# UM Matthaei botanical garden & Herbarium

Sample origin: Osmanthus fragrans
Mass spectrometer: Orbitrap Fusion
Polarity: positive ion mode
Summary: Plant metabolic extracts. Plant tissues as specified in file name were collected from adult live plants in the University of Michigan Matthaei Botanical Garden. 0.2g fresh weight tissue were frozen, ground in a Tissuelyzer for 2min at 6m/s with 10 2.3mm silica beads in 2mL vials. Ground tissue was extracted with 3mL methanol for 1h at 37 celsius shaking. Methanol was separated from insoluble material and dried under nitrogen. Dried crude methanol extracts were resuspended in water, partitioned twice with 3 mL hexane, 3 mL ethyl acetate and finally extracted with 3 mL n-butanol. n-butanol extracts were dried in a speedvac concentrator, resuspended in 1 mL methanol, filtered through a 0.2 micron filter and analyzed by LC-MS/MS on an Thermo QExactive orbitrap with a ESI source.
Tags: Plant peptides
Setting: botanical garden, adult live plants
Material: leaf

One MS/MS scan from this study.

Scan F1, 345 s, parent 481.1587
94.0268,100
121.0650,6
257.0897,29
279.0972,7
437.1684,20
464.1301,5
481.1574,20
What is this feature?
Losses from the precursor: CO2 to 437.1684. Candidate ion formulas, none certain: C23H26N2NaO8+ (78% of fragment height); C24H30N2NaO3S2+ (78% of fragment height). Top candidate: [M+Na]+ of C23H26N2O8. Assuming C23H26N2NaO8+: fragments: 437.1684 C22H26N2NaO6+, 279.0972 C13H15N2O5+, 257.0897 C12H14N2NaO3+, 121.0650 C8H9O+, 94.0268 C3H5NNaO+. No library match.
